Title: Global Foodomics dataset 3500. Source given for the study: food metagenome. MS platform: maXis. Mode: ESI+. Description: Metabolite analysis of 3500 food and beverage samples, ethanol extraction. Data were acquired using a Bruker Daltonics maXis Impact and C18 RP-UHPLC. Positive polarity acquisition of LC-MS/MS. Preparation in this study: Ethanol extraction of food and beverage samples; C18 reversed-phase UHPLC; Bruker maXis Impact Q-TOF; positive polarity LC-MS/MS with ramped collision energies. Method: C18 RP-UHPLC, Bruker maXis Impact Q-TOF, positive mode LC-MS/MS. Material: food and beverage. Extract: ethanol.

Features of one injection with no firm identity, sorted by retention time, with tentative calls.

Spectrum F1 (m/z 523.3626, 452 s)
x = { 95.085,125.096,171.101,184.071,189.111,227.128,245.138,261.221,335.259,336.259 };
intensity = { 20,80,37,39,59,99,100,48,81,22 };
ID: Ranked ion formulas (unconfirmed): C31H47N4O3+ (score 0.15, explains 93%).

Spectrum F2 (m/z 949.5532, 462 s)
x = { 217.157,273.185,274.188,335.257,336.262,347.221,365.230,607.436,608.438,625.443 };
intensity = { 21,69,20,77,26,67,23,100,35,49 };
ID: Precursor loses C12H20O10 to 625.443.

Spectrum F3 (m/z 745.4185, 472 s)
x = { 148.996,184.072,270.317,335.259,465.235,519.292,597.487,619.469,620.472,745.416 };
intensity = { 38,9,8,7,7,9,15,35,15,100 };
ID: Unassigned.

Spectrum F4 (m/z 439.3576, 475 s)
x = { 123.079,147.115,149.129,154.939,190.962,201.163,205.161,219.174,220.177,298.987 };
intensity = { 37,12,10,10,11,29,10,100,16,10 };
annotation = ["C8H11O+","C11H15+","","","","C15H21+","","C15H23O+","",""]
ID: Tentative composition C30H47O2+.

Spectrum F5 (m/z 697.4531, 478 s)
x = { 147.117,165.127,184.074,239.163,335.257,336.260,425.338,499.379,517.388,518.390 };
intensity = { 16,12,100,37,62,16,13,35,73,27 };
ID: Precursor loses C6H12O6 to 517.388. Low-mass fragments fit 147.117 C11H15+.

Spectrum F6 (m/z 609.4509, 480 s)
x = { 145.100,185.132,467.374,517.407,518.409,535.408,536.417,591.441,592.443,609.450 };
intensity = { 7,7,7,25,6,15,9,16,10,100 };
annotation = ["C11H13+","C14H17+","C28H51O5+","C36H53O2+ (C3H8O3 lost)","","C36H55O3+ (C3H6O2 lost)","","C39H59O4+ (H2O lost)","","precursor"]
ID: Tentative composition C39H61O5+.

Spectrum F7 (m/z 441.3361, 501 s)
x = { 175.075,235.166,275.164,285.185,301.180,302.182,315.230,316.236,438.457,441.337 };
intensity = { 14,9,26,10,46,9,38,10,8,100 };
annotation = ["C11H11O2+","C15H23O2+","C17H23O3+","C19H25O2+","C19H25O3+","","C21H31O2+","","","precursor"]
ID: Tentative composition C29H45O3+.

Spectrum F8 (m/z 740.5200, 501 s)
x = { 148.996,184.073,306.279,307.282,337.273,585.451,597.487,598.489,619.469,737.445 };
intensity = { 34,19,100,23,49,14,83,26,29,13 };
annotation = ["","C5H15NO4P+","C20H36NO+","","C21H37O3+","","","","C34H68O7P+",""]
ID: Tentative composition C41H75NO8P+. Class: Glycerophospholipids.

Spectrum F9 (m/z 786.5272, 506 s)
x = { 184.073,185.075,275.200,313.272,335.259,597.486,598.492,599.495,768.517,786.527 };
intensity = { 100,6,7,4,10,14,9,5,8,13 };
annotation = ["C5H15NO4P+","","C18H27O2+","C19H37O3+","C21H35O3+","","C35H69NO4P+","","C42H75NO9P+ (H2O lost)","precursor"]
ID: Probably PC 34:4;O2, C42H76NO10P, as [M+H]+.

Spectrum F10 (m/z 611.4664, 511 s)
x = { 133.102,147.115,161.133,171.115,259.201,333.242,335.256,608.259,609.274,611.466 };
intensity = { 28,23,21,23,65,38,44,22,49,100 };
annotation = ["C10H13+","","C12H17+","C13H15+","","C21H33O3+","C21H35O3+","","",""]
ID: Composition C39H63O5+; not identified further.

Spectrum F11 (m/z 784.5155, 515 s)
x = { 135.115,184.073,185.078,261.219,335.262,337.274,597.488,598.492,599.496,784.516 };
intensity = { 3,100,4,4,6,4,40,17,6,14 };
annotation = ["","C5H15NO4P+","","","","","","","","precursor"]
ID: Probably PS 36:4, C42H74NO10P, as [M+H]+.

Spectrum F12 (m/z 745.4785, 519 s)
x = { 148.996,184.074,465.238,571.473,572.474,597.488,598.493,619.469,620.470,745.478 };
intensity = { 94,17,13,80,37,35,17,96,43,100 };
annotation = ["C2H7NaO4P+","","","","","","","","","precursor"]
ID: Tentative composition C41H71NaO8P+.
Chance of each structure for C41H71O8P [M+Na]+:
  CCC=CCC=CCC=CCCCCCCCC(=O)OC(COC(=O)CCCCCCCC=CCC=CCCCCC)COP(=O)(O)OCC, p=0.46
  not listed, p=0.54

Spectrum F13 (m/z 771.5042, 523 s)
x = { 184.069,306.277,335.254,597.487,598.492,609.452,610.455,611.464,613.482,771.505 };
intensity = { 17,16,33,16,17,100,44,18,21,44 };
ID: Precursor loses C6H10O5 to 609.452.

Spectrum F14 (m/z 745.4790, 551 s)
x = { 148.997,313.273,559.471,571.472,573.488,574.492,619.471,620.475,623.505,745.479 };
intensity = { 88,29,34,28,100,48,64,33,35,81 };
annotation = ["C2H7NaO4P+","C19H37O3+","","","","","","","","precursor"]
ID: Ion C41H71NaO8P+, likely [M+Na]+ of C41H71O8P; structure open.
Chance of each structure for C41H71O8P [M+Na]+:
  CCC=CCC=CCC=CCCCCCCCC(=O)OC(COC(=O)CCCCCCCC=CCC=CCCCCC)COP(=O)(O)OCC, p=0.47
  CCC=CCC=CCC=CCCCCCCCCCC(=O)OC(COC(=O)CCCCCCCC=CCC=CCCC)COP(=O)(O)OCC, p=0.03
  not listed, p=0.50

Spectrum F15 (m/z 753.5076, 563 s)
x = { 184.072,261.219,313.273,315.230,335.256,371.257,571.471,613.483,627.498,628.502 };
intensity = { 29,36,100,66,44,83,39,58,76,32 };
annotation = ["","C18H29O+","C19H37O3+","C21H31O2+","C21H35O3+","","C37H63O4+","","",""]
ID: Tentative composition C42H74O9P+. Another ion of the same compound would help confirm this.

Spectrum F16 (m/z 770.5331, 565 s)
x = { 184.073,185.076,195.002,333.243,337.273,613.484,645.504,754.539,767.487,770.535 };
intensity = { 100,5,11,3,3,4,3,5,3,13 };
annotation = ["C5H15NO4P+","","","","","","","","","precursor"]
ID: Tentatively the lipid PC 34:4;O (C42H76NO9P, [M+H]+).

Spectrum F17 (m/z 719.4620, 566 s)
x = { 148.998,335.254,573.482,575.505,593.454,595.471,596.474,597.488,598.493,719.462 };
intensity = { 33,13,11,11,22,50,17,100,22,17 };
annotation = ["C2H7NaO4P+","","","C37H67O4+","","C37H64NaO4+","","C37H66NaO4+","","precursor"]
ID: Tentative composition C39H69NaO8P+.
Chance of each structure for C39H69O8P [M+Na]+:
  CCC=CCC=CCC=CCCCCCCCC(=O)OC(COC(=O)CCCCCCCC=CCCCCCC)COP(=O)(O)OCC, p=0.30
  not listed, p=0.70

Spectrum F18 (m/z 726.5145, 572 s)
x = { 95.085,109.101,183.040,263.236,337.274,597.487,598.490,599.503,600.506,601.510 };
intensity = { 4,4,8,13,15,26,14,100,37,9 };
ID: Tentatively CCC=CCC=CCC=CCCCCCC(=O)OC(COC(=O)CCCCCCCCCC=CCCCCCCCC)COP(=O)(O)OCC or a related isomer (C41H73O8P, [M+H]+). What was isolated is the M+1 isotope of that ion.

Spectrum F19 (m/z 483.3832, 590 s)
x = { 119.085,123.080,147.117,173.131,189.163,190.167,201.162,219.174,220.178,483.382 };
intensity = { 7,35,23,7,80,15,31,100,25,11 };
annotation = ["C9H11+","C8H11O+","C11H15+","C13H17+","C14H21+","","C15H21+","C15H23O+","","precursor"]
ID: Ion C32H51O3+, likely [M+H]+ of C32H50O3; structure open.

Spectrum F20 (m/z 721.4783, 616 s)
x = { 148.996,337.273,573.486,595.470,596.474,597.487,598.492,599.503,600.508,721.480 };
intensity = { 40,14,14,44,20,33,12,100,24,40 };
annotation = ["C2H7NaO4P+","","","","","C37H66NaO4+","","C37H68NaO4+","","precursor"]
ID: Ion C39H71NaO8P+, likely [M+Na]+ of C39H71O8P; structure open.
Chance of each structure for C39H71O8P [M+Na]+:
  CCC=CCC=CCC=CCCCCCCCC(=O)OC(COC(=O)CCCCCCCCCCCCCCC)COP(=O)(O)OCC, p=0.30
  CCCCCC=CCCCCCCCC(=O)OCC(COP(=O)(O)OCC)OC(=O)CCCCCCCC=CCC=CCCCCCC, p=0.05
  CCC=CCC=CCC=CCCCCCCCCCC(=O)OC(COC(=O)CCCCCCCCCCCCC)COP(=O)(O)OCC, p=0.04
  not listed, p=0.61

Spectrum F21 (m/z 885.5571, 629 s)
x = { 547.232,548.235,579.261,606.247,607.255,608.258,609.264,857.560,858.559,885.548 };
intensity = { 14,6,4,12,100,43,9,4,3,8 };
annotation = ["C33H31N4O4+","","","","C35H35N4O6+","","","","","precursor"]
ID: Ion C55H73N4O6+, likely [M+H]+ of C55H72N4O6; structure open. Class: Tetrapyrroles and derivatives.
Chance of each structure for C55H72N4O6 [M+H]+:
  C=CC1=C(C)C2=NC1=CC1=NC(=C(CC)C1=CO)C=c1[nH]c3c(c1C)C(=O)C(C(=O)OC)C=3C1=NC(=C2)C(C)C1CCC(=O)OCC=C(C)CCCC(C)CCCC(C)CCCC(C)C, p=0.30
  C=CC1=C(C)C2=NC1=CC1=NC(=CC3=NC4=C(C5=NC(=C2)C(C)C5CCC(=O)OCC=C(C)CCCC(C)CCCC(C)CCCC(C)C)C(O)(C(=O)OC)C(=O)C4=C3C)C(CC)=C1C, p=0.07
  C=CC1=C2C=C3N=C(C=c4[nH]c5c(c4C)C(=O)C(C(=O)OC)C=5C4=NC(=CC(=N2)C1=CO)C(C)C4CCC(=O)OCC=C(C)CCCC(C)CCCC(C)CCCC(C)C)C(CC)=C3C, p=0.04
  not listed, p=0.59

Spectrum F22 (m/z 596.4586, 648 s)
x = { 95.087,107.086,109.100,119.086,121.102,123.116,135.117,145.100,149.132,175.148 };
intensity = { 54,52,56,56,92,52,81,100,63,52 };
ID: Low-mass fragments fit 149.132 C11H17+, 135.117 C10H15+, 121.102 C9H13+, 119.086 C9H11+, 107.086 C8H11+.

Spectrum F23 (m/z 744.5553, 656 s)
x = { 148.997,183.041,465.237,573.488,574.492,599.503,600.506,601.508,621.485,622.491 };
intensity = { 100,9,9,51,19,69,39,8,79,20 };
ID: Tentative composition C41H78NO10+. The call may need more than this one scan.

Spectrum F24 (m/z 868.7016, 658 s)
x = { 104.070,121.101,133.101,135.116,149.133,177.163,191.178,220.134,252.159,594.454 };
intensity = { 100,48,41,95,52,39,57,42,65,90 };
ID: Low-mass fragments fit 149.133 C11H17+, 133.101 C10H13+, 121.101 C9H13+, 104.070 C4H10NO2+.

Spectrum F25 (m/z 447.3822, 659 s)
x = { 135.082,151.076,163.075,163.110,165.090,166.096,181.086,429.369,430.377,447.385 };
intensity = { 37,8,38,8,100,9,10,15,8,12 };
annotation = ["","C9H11O2+","C10H11O2+","C11H15O+","C10H13O2+","","C10H13O3+","C29H49O2+ (H2O lost)","","precursor"]
ID: Ion C29H51O3+, likely [M+H]+ of C29H50O3; structure open.
Chance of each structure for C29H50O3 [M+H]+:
  Tocopherylquinone, CC1=C(C)C(=O)C(CCC(C)(O)CCCC(C)CCCC(C)CCCC(C)C)=C(C)C1=O, p=0.50
  CC1=C(C)C(=O)C2(CCC(C)CCCC(C)CCCC(C)CCCC(C)C)OC2(C)C1=O, p=0.06
  CC1=C(C)C2=C(CCC(C)(CCCC(C)CCCC(C)CCCC(C)C)O2)C(C)(O)C1=O, p=0.06
  Cc1c(O)c(C)c2c(c1CO)OC(C)(CCCC(C)CCCC(C)CCCC(C)C)CC2, p=0.05
  CC1=C(C)C(C)(O)C(=O)C2=C1OC(C)(CCCC(C)CCCC(C)CCCC(C)C)CC2, p=0.04
  not listed, p=0.29

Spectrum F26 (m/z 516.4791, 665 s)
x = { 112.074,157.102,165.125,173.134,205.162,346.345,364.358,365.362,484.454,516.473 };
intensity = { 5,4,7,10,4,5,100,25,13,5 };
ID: Precursor loses CH4O to 484.454. Ranked ion formulas (unconfirmed): C34H62NO2+ (score 0.54, explains 59%). Top candidate: [M+H]+ of C34H61NO2. Assuming C34H62NO2+: main product ions: 364.358 C24H46NO+, 346.345 C24H44N+.

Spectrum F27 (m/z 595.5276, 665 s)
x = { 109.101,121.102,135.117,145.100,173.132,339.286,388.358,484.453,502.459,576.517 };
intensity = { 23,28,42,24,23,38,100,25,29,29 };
annotation = ["C8H13+","C9H13+","C10H15+","C11H13+","C13H17+","C21H39O3+","","","",""]
ID: Tentative composition C37H71O5+.

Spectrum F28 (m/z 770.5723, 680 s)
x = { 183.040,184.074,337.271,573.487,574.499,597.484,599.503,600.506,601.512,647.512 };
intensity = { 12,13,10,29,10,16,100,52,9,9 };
annotation = ["C5H12O5P+","","C21H37O3+","C37H65O4+","","C32H70O7P+","C39H67O4+","","","C40H72O4P+"]
ID: Tentative composition C43H81NO8P+.

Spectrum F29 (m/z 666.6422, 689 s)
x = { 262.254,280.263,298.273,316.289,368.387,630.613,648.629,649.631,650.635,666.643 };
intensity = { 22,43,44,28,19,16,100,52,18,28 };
annotation = ["C18H32N+","C18H34NO+","C18H36NO2+","","C24H50NO+","C42H80NO2+ (2 H2O lost)","C42H82NO3+ (H2O lost)","","","precursor"]
ID: Tentatively the lipid Cer 42:1;O3 (C42H83NO4, [M+H]+).

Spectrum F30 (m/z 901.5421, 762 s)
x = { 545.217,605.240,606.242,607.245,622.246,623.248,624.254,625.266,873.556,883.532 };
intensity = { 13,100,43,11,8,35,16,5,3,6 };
annotation = ["C33H29N4O4+","C35H33N4O6+","","","","C35H35N4O7+","","C35H37N4O7+","","C55H71N4O6+ (H2O lost)"]
ID: Tentatively C=Cc1c(C)c2cc3nc(c4c5[nH]c(cc6nc(cc1[nH]2)C(C=O)=C6CC)c(C)c5C(=O)C4(O)C(=O)OC)C(CCC(=O)OCC=C(C)CCCC(C)CCCC(C)CCCC(C)C)C3C or a related isomer (C55H72N4O7, [M+H]+).
Chance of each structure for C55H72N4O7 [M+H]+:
  C=Cc1c(C)c2cc3nc(c4c5[nH]c(cc6nc(cc1[nH]2)C(C=O)=C6CC)c(C)c5C(=O)C4(O)C(=O)OC)C(CCC(=O)OCC=C(C)CCCC(C)CCCC(C)CCCC(C)C)C3C, p=0.52
  not listed, p=0.48

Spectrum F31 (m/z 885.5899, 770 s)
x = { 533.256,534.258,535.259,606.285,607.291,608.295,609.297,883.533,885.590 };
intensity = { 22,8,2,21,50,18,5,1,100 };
annotation = ["C33H33N4O3+","","","","C36H39N4O5+","","","","precursor"]
ID: Ion C56H77N4O5+, likely [M+H]+ of C56H76N4O5; structure open.
Chance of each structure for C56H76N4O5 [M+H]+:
  C=CC1=C(C)C2=NC1=CC1=NC(=CC3=C(C)C4=C(O)C(CC(=O)OC)C(=C5NC(=C2)C(C)C5CCC(=O)OCC=C(C)CCCC(C)CCCC(C)CCCC(C)C)C4=N3)C(CC)=C1C, p=0.50
  not listed, p=0.50

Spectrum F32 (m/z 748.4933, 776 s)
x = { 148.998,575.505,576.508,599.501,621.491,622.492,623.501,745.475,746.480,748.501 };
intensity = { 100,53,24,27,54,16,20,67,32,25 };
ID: Tentatively CCCCCC=CCC=CCCCCCCCC(=O)OCC(COP(=O)(O)OCC)OC(=O)CCCCCCCC=CCC=CCCCCC or a related isomer (C41H73O8P, [M+Na]+). What was isolated is the M+1 isotope of that ion.

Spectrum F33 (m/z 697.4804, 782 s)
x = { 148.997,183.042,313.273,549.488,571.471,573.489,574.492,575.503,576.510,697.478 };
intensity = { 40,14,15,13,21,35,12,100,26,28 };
annotation = ["C2H7NaO4P+","","C19H37O3+","C35H65O4+","C35H64NaO4+","","","C35H68NaO4+","","precursor"]
ID: Tentative composition C37H71NaO8P+. This scan alone may not settle the call.
Chance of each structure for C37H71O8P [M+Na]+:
  CCCCCCC=CCCCCCCCC(=O)OC(COC(=O)CCCCCCCCCCCCCCC)COP(=O)(O)OCC, p=0.25
  CCCCCCCCC=CCCCCCCCC(=O)OC(COC(=O)CCCCCCCCCCCCC)COP(=O)(O)OCC, p=0.03
  not listed, p=0.72

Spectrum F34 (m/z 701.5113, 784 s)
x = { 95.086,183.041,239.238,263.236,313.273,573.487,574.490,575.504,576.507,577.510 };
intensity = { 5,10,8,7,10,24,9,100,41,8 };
annotation = ["C7H11+","C5H12O5P+","C16H31O+","C18H31O+","C19H37O3+","C37H65O4+","","C37H67O4+","",""]
ID: Ion C39H74O8P+, likely [M+H]+ of C39H73O8P; structure open.
Chance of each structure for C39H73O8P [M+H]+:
  1-palmitoyl-2-linoleoyl-glycero-3-phosphoethanol, CCCCCC=CCC=CCCCCCCCC(=O)OC(COC(=O)CCCCCCCCCCCCCCC)COP(=O)(O)OCC, p=0.30
  CCCCCC=CCC=CCCCCCCCC(=O)OCC(COP(=O)(O)OCC)OC(=O)CCCCCCCCCCCCCCC, p=0.13
  CCCCCC=CCC=CCCCCCCCC(=O)OC(COC(=O)C(C)CCCCCCCCCCCCC)COP(=O)(O)OCC, p=0.03
  not listed, p=0.54

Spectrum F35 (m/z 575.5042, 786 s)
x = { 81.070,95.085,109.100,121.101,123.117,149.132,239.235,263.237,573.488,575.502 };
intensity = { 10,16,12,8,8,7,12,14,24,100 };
annotation = ["C6H9+","C7H11+","C8H13+","C9H13+","C9H15+","C11H17+","C16H31O+","C18H31O+","","precursor"]
ID: Tentative composition C37H67O4+.

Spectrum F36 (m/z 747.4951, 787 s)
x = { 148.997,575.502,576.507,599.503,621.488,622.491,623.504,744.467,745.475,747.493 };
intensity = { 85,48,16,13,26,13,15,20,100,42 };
annotation = ["C2H7NaO4P+","","","","","","C39H68NaO4+","","","precursor"]
ID: Composition C41H73NaO8P+; not identified further.
